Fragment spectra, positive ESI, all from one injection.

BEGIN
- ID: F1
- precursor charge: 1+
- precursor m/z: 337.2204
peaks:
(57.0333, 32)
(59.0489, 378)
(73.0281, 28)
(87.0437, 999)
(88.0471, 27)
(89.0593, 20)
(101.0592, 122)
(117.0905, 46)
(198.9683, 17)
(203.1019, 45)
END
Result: Ion C16H33O7+, likely [M+H]+ of C16H32O7; structure open. (p = 0.88). Eluted at 6.9 min.
Peaks: 117.0905: C6H13O2+ | 101.0592: C5H9O2+ | 87.0437: C4H7O2+ | 59.0489: C3H7O+

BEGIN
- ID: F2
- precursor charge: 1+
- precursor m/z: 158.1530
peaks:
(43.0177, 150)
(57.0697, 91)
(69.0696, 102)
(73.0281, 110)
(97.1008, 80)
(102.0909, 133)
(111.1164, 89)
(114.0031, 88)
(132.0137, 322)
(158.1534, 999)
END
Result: Ion C9H20NO+, likely [M+H]+ of C9H19NO; structure open. (p = 0.84). Eluted at 6.9 min.
Peaks: 158.1534: C9H20NO+ (precursor) | 111.1164: C8H15+ (loss of CH5NO) | 102.0909: C5H12NO+ (loss of C4H8) | 97.1008: C7H13+ (loss of C2H7NO) | 69.0696: C5H9+ (loss of C4H11NO) | 57.0697: C4H9+ | 43.0177: C2H3O+

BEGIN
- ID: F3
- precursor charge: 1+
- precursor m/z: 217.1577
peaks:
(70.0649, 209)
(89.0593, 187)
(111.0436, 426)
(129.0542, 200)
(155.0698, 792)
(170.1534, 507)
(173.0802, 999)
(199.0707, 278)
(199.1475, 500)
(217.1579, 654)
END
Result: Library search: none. No formula scored well. Mass differences fit H2O to 199.1475. Eluted at 7.0 min.

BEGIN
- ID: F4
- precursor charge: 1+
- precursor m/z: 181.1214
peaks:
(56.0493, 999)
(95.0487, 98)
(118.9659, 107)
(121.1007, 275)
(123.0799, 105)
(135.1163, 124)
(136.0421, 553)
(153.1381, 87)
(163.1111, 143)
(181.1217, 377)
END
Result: Ion C11H17O2+, likely [M+H]+ of C11H16O2; structure open. Much of the strong signal is not assigned to this ion. Eluted at 7.0 min.

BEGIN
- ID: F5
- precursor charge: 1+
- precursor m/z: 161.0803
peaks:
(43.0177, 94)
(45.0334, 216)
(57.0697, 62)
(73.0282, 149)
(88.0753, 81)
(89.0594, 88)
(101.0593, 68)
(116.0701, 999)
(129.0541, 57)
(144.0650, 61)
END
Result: Ion C7H13O4+, likely [M+H]+ of C7H12O4; structure open. Much of the strong signal is not assigned to this ion. Eluted at 7.0 min.

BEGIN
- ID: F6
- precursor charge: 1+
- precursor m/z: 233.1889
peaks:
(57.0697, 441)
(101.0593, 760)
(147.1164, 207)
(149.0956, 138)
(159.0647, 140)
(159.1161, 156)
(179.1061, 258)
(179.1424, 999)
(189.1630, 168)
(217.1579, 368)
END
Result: Tentative composition C16H25O+. (p = 0.88). Eluted at 7.1 min.
Peaks: 217.1579: C15H21O+ (loss of CH4) | 189.1630: C14H21+ (loss of C2H4O) | 179.1424: C12H19O+ (loss of C4H6) | 159.1161: C12H15+ (loss of C4H10O) | 149.0956: C10H13O+ (loss of C6H12) | 147.1164: C11H15+ (loss of C5H10O) | 57.0697: C4H9+

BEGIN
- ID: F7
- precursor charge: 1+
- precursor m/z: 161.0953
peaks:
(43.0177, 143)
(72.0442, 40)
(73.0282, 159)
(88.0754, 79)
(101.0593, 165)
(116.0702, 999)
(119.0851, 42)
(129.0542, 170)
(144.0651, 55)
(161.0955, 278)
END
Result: Composition C11H13O+; not identified further. This ion alone may not settle the call. Much of the strong signal is not assigned to this ion. Eluted at 7.1 min.

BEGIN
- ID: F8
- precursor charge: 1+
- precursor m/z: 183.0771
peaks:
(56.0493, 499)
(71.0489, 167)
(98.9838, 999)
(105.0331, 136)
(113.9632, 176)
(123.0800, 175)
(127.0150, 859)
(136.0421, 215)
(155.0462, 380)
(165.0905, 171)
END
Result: Tentatively Triethyl phosphate, CCOP(=O)(OCC)OCC or a related isomer (C6H15O4P, [M+H]+). (p = 0.68). Eluted at 7.1 min.
Peaks: 155.0462: C4H12O4P+ (loss of C2H4) | 127.0150: C2H8O4P+ (loss of C4H8) | 98.9838: H4O4P+ (loss of C6H12) | 71.0489: C4H7O+
Ranked candidates for C6H15O4P [M+H]+: 0.13 Triethyl phosphate, CCOP(=O)(OCC)OCC | 0.87 none of these

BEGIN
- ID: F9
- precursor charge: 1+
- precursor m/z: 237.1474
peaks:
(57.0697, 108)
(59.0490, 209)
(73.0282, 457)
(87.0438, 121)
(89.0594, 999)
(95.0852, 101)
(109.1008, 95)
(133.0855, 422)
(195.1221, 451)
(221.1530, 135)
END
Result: Ion C14H21O3+, likely [M+H]+ of C14H20O3; structure open. (p = 0.90). Eluted at 7.1 min.
Peaks: 109.1008: C8H13+ | 95.0852: C7H11+ | 87.0438: C4H7O2+ | 73.0282: C3H5O2+ | 59.0490: C3H7O+ | 57.0697: C4H9+

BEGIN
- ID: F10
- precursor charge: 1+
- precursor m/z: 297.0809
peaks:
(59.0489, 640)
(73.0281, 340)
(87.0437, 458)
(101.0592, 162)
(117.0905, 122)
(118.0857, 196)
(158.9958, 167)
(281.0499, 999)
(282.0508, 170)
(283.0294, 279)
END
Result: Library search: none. No formula scored well. By mass alone: 118.0857 C5H12NO2+, 101.0592 C5H9O2+, 87.0437 C4H7O2+, 73.0281 C3H5O2+, 59.0489 C3H7O+. Eluted at 7.1 min.

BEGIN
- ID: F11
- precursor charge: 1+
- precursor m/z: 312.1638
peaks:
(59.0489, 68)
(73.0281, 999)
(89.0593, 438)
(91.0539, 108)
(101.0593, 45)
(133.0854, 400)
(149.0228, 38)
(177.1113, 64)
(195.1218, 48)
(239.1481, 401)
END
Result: Ion C12H26NO8+, likely [M+NH4]+ of C12H22O8; structure open. (p = 0.75). Eluted at 7.1 min.
Peaks: 239.1481: C10H23O6+ (loss of C2H3NO2) | 195.1218: C8H19O5+ | 177.1113: C8H17O4+ | 133.0854: C6H13O3+ | 101.0593: C5H9O2+ | 91.0539: C7H7+ | 89.0593: C4H9O2+ | 73.0281: C3H5O2+ | 59.0489: C3H7O+
Ranked candidates for C12H22O8 [M+NH4]+: 0.14 O=COCCOCCOCCOCCOCCOC=O (in silico) | 0.07 O=C(O)CCOCCOCCOCCOCCC(=O)O | 0.79 none of these

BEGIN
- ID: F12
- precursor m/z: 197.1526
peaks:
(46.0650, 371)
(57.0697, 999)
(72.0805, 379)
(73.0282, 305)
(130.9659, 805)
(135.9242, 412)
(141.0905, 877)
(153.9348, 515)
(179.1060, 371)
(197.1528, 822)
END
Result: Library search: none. No formula scored well. Mass differences fit C4H8 to 141.0905. By mass alone: 141.0905 C8H13O2+, 73.0282 C3H5O2+, 57.0697 C4H9+, 46.0650 C2H8N+. Eluted at 7.1 min.

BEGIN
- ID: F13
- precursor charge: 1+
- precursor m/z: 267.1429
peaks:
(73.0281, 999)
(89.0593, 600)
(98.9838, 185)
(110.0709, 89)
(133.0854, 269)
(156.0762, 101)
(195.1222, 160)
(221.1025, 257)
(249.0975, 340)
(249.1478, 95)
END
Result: Tentative composition C11H23O7+. This spectrum alone may not be enough to confirm it. (p = 0.80). Eluted at 7.2 min.
Peaks: 195.1222: C8H19O5+ (loss of C3H4O2) | 133.0854: C6H13O3+ | 89.0593: C4H9O2+ | 73.0281: C3H5O2+
Ranked candidates for C11H22O7 [M+H]+: 0.15 O=COCCOCCOCCOCCOCCO (in silico) | 0.85 none of these

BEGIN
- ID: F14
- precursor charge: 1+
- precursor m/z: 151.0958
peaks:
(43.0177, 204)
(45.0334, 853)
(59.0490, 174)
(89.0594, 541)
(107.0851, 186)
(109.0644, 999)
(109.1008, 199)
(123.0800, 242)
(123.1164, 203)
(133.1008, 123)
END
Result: Ion C6H15O4+, likely [M+H]+ of C6H14O4; structure open. Eluted at 7.2 min.

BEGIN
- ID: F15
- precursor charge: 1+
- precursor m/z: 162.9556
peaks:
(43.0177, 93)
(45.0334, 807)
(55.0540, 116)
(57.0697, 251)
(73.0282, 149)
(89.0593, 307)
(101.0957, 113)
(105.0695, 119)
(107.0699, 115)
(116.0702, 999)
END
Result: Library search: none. No formula scored well. Eluted at 7.2 min.

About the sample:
Organism or sample type: Archangium primigenium
Mass spectrometer: Orbitrap Fusion
Sample: method: Orbitrap Fusion
Project: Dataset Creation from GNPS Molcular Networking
Keywords: Archangium
Repository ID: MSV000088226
